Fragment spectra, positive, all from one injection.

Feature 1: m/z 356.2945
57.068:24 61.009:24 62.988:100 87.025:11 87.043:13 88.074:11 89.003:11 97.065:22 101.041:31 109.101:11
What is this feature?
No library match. Formula candidates: C21H42NOS+, score 0.42. Fragments with one fitting formula: 109.101 C8H13+, 88.074 C4H10NO+, 87.043 C4H7O2+. RT 2159 s.

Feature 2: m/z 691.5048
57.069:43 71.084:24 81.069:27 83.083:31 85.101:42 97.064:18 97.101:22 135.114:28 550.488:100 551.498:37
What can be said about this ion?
Likely the lipid PE 32:1 (C37H72NO8P, [M+H]+). The selected precursor is its M+1 isotope peak. Confidence 0.84. RT 2161 s.

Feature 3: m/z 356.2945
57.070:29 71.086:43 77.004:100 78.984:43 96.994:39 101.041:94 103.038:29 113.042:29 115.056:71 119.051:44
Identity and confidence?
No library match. Formula candidates: C21H42NOS+, score 0.57. Top candidate: [M+H]+ of C21H41NOS. Assuming C21H42NOS+: fragments: 119.051 C5H11OS+, 115.056 C6H11S+, 113.042 C6H9S+, 101.041 C5H9S+, 77.004 C2H5OS+, 71.086 C5H11+, 57.070 C4H9+. RT 2162 s.

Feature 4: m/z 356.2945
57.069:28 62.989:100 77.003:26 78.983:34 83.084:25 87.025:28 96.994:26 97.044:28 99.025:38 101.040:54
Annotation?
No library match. Formula: undetermined. Fragments with one fitting formula: 83.084 C6H11+, 57.069 C4H9+. RT 2162 s.

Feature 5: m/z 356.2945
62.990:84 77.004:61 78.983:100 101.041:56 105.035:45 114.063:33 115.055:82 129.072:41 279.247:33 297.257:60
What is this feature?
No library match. Formula: undetermined. RT 2166 s.

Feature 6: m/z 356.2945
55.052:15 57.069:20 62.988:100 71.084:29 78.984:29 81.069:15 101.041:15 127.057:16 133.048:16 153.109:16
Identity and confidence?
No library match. Formula: undetermined. Fragments with one fitting formula: 81.069 C6H9+, 57.069 C4H9+. RT 2166 s.

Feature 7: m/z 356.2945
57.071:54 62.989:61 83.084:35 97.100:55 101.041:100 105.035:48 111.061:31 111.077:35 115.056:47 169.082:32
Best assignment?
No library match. Formula candidates: C21H42NOS+, score 0.42. Fragments with one fitting formula: 97.100 C7H13+, 83.084 C6H11+. RT 2169 s.

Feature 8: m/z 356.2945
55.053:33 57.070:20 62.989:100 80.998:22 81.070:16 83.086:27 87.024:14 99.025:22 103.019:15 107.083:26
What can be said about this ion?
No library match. Formula candidates: C21H42NOS+, score 0.37. Fragments with one fitting formula: 57.070 C4H9+, 55.053 C4H7+. RT 2170 s.

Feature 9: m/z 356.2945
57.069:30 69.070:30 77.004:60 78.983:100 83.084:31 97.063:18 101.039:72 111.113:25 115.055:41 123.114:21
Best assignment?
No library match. Formula: undetermined. Fragments with one fitting formula: 83.084 C6H11+, 69.070 C5H9+, 57.069 C4H9+. RT 2173 s.

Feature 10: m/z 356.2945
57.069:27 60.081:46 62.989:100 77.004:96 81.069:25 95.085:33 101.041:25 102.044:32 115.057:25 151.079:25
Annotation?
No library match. Formula candidates: C21H42NOS+, score 0.61. Top candidate: [M+H]+ of C21H41NOS. Assuming C21H42NOS+: peaks explained: 115.057 C6H11S+, 101.041 C5H9S+, 95.085 C7H11+, 81.069 C6H9+, 77.004 C2H5OS+, 62.989 CH3OS+, 60.081 C3H10N+, 57.069 C4H9+. RT 2174 s.

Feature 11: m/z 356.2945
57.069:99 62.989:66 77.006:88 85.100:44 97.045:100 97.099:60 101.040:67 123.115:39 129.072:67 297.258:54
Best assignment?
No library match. Formula: undetermined. Fragments with one fitting formula: 97.099 C7H13+, 85.100 C6H13+, 57.069 C4H9+. RT 2177 s.

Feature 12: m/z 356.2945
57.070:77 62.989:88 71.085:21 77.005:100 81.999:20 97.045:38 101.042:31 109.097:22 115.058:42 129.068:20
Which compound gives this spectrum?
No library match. Formula candidates: C21H42NOS+, score 0.37. Fragments with one fitting formula: 71.085 C5H11+, 57.070 C4H9+. RT 2177 s.

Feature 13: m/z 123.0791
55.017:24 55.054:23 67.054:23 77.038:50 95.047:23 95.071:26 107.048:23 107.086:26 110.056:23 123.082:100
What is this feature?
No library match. Formula: undetermined. Mass differences fit C2H4 to 95.047, C2H6O to 77.038, C5H8 to 55.017. Fragments with one fitting formula: 77.038 C6H5+, 67.054 C5H7+, 55.054 C4H7+, 55.017 C3H3O+. RT 2180 s.

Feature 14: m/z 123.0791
50.014:51[C4H2+•] 50.041:37 51.023:51[C4H3+ (loss of C4H8O)] 51.052:6 53.037:100[C4H5+ (loss of C4H6O)] 55.055:50[C4H7+ (loss of C4H4O)] 55.085:4 65.040:54 65.072:7 77.040:49
What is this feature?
Tentative composition C8H11O+. This scan alone may not settle the call. Confidence 0.90. RT 2181 s.

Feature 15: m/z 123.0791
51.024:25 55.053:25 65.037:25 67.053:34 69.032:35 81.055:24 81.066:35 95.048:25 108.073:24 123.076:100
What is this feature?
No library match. Formula: undetermined. Mass differences fit C2H4 to 95.048. Fragments with one fitting formula: 55.053 C4H7+. RT 2184 s.

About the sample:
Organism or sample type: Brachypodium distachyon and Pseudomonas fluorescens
Mass spectrometer: 6520 Quadrupole Time-of-Flight LC/MS
Study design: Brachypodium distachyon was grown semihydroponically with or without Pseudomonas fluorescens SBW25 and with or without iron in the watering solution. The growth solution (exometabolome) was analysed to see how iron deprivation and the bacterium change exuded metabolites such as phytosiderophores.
Material: plant growth solution
Strain: Bd21 and SBW25
Project: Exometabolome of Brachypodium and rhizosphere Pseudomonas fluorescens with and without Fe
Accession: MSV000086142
